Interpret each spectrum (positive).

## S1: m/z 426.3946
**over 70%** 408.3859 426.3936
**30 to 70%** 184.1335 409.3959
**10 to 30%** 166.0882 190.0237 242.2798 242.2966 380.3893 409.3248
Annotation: Best ion formula, uncertain: C26H52NO3+. (p = 0.80). Observed at 464 s.
Assigned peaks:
  184.1335 C10H18NO2+
  380.3893 C25H50NO+ (CH2O2 lost)
  408.3859 C26H50NO2+ (H2O lost)
  426.3936 C26H52NO3+ (precursor)

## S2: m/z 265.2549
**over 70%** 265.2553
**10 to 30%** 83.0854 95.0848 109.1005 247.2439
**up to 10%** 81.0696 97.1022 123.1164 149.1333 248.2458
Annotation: The ion is C18H33O+. This scan alone may not settle the call. (p = 0.97). Observed at 458 s.
Assigned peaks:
  81.0696 C6H9+
  83.0854 C6H11+
  95.0848 C7H11+
  97.1022 C7H13+
  109.1005 C8H13+
  123.1164 C9H15+
  149.1333 C11H17+
  247.2439 C18H31+ (H2O lost)
  265.2553 C18H33O+ (precursor)

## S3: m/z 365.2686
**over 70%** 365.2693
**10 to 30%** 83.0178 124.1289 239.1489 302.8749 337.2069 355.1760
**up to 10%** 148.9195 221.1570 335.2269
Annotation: Best ion formula, uncertain: C22H37O4+. This scan alone may not settle the call. Observed at 428 s.

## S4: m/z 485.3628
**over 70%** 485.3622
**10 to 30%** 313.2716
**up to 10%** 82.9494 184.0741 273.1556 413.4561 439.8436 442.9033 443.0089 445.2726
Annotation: Best ion formula, uncertain: C31H49O4+. This scan alone may not settle the call. Observed at 439 s.

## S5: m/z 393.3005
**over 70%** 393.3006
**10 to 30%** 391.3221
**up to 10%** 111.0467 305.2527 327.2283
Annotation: Best ion formula, uncertain: C22H42NaO4+. This ion alone may not settle the call. Observed at 460 s.

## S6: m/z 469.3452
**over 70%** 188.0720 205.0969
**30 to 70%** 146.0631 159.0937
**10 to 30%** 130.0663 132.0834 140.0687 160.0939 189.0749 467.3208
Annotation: A weak lead: FA 18:1 amide of tryptophan, C29H44N2O3, [M+H]+. This scan alone may not settle the call. (p = 0.69). Observed at 438 s.
Assigned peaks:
  130.0663 C9H8N+
  188.0720 C11H10NO2+
  205.0969 C11H13N2O2+

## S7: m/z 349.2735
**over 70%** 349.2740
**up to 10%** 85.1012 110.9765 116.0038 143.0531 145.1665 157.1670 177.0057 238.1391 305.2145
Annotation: Best ion formula, uncertain: C22H37O3+. This scan alone may not settle the call. Observed at 429 s.

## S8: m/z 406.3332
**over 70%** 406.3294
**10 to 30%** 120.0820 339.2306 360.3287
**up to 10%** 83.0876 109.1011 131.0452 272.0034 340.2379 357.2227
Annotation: Best ion formula, uncertain: C25H44NO3+. Observed at 456 s.

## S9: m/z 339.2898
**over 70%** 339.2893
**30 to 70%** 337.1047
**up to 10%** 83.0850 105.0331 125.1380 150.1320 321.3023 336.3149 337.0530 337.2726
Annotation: Best ion formula, uncertain: C21H39O3+. This scan alone may not settle the call. Observed at 445 s.

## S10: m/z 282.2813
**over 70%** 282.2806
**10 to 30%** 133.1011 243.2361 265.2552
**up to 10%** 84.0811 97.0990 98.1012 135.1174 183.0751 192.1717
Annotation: The ion is C18H36NO+. This scan alone may not settle the call. Observed at 426 s.

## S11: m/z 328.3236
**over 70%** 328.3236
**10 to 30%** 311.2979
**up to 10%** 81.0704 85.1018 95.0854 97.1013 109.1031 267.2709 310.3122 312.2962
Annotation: [M+H]+ of C20H41NO2; a weak lead is NAE 18:0, CCCCCCCCCCCCCCCCCC(=O)NCCO or something close to it. (p = 0.69). Observed at 438 s.
Chance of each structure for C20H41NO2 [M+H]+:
  NAE 18:0, CCCCCCCCCCCCCCCCCC(=O)NCCO, p=69%
  not listed, p=31%
Assigned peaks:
  81.0704 C6H9+
  85.1018 C6H13+
  95.0854 C7H11+
  97.1013 C7H13+
  267.2709 C18H35O+ (C2H7NO lost)
  310.3122 C20H40NO+ (H2O lost)
  311.2979 C20H39O2+ (NH3 lost)
  328.3236 C20H42NO2+ (precursor)

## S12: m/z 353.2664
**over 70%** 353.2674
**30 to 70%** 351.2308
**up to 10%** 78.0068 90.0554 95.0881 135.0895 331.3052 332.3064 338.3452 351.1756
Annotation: The ion is C19H38NaO4+. This ion alone may not settle the call. Observed at 423 s.

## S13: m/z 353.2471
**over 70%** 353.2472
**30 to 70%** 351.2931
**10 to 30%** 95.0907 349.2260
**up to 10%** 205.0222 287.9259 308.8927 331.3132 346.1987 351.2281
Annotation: The ion is C22H34NaO2+. This ion alone may not settle the call. Observed at 447 s.

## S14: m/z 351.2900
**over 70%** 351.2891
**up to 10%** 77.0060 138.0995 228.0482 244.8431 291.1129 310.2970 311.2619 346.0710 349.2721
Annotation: Best ion formula, uncertain: C20H40NaO3+. This ion alone may not settle the call. Observed at 449 s.

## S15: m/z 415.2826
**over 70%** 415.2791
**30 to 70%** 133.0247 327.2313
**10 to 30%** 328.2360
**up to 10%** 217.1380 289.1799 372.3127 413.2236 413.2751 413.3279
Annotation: Best ion formula, uncertain: C24H40NaO4+. Observed at 460 s.

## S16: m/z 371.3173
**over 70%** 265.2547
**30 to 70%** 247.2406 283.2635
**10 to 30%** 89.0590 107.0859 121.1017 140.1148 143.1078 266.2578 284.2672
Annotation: Best ion formula, uncertain: C22H43O4+. (p = 0.56). Observed at 461 s.
Assigned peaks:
  107.0859 C8H11+
  121.1017 C9H13+
  143.1078 C8H15O2+
  265.2547 C18H33O+
  283.2635 C18H35O2+ (C4H8O2 lost)

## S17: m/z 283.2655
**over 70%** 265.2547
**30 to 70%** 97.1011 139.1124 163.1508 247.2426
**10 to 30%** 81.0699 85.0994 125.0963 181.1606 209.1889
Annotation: Likely formula C18H34O2 ([M+H]+, ion C18H35O2+). (p = 0.85). Observed at 453 s.
Assigned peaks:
  81.0699 C6H9+
  97.1011 C7H13+
  125.0963 C8H13O+
  139.1124 C9H15O+
  181.1606 C12H21O+
  209.1889 C14H25O+ (C4H10O lost)
  247.2426 C18H31+ (2 H2O lost)
  265.2547 C18H33O+ (H2O lost)

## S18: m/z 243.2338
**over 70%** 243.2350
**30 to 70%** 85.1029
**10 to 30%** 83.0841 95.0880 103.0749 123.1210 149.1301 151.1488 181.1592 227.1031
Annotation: The ion is C15H31O2+. This scan alone may not settle the call. Observed at 424 s.

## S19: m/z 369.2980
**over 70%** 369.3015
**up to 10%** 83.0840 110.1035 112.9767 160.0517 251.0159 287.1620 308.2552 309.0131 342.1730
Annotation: Best ion formula, uncertain: C22H41O4+. This scan alone may not settle the call. Observed at 433 s.

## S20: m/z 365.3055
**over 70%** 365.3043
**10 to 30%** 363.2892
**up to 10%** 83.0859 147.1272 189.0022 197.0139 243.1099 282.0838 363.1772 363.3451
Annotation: Best ion formula, uncertain: C23H41O3+. This scan alone may not settle the call. Observed at 451 s.

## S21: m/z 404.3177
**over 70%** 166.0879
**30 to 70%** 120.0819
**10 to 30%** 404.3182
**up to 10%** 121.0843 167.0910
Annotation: Likely Phe-C16:0, CCCCCCCCCCCCCCCC(=O)NC(Cc1ccccc1)C(=O)O or a close isomer (C25H41NO3, [M+H]+). (p = 0.89). Observed at 445 s.
Chance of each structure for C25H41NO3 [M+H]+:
  Phe-C16:0, CCCCCCCCCCCCCCCC(=O)NC(Cc1ccccc1)C(=O)O, p=89%
  not listed, p=11%
Assigned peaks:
  120.0819 C8H10N+
  166.0879 C9H12NO2+
  404.3182 C25H42NO3+ (precursor)

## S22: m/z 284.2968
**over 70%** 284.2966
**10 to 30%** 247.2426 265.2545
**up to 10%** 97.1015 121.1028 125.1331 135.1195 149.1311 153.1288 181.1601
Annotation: The ion is C18H38NO+. Observed at 456 s.

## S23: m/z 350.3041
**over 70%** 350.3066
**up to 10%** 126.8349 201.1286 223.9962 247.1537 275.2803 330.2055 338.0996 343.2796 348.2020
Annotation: Best ion formula, uncertain: C22H40NO2+. This scan alone may not settle the call. Observed at 437 s.

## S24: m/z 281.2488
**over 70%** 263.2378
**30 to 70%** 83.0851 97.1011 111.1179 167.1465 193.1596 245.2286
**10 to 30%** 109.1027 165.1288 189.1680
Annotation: Likely formula C18H32O2 ([M+H]+, ion C18H33O2+). Likely class: Fatty Acyls. (p = 0.81). Observed at 435 s.
Assigned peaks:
  83.0851 C6H11+
  97.1011 C7H13+
  109.1027 C8H13+
  111.1179 C8H15+
  165.1288 C11H17O+
  193.1596 C13H21O+ (C5H12O lost)
  245.2286 C18H29+ (2 H2O lost)
  263.2378 C18H31O+ (H2O lost)

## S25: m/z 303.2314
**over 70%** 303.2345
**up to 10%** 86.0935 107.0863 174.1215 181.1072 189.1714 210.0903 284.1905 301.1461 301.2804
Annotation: Best ion formula, uncertain: C20H31O2+. This scan alone may not settle the call. Observed at 430 s.

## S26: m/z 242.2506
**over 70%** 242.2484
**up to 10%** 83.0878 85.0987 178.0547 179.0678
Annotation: Best ion formula, uncertain: C15H32NO+. This scan alone may not settle the call. Observed at 444 s.

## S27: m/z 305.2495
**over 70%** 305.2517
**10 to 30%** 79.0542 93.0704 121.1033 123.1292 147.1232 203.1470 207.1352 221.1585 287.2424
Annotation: By mass alone: 93.0704 C7H9+. Observed at 426 s.

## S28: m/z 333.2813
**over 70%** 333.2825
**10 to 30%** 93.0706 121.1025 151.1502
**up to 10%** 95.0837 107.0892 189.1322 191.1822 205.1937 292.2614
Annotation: Best ion formula, uncertain: C22H37O2+. Observed at 453 s.

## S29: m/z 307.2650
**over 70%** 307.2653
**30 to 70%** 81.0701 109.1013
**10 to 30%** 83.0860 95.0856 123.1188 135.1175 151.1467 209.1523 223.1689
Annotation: Likely formula C20H34O2 ([M+H]+, ion C20H35O2+). (p = 0.78). Observed at 441 s.
Assigned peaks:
  81.0701 C6H9+
  83.0860 C6H11+
  95.0856 C7H11+
  109.1013 C8H13+
  135.1175 C10H15+
  209.1523 C13H21O2+ (C7H14 lost)
  223.1689 C14H23O2+ (C6H12 lost)
  307.2653 C20H35O2+ (precursor)

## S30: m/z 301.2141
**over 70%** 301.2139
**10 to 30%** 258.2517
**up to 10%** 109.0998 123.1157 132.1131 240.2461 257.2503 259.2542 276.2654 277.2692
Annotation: Best ion formula, uncertain: C20H29O2+. This scan alone may not settle the call. Observed at 448 s.

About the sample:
Sample origin: Homo sapiens
MS platform: impact
Preparation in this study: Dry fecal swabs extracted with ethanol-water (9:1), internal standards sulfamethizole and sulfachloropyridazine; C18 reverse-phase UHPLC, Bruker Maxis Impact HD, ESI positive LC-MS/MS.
Clinical group: healthy
Material: feces
Extract: ethanol-water (9:1)
Method: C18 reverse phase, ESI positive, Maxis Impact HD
Time: day 6
Project: Malawi Legume Study
MassIVE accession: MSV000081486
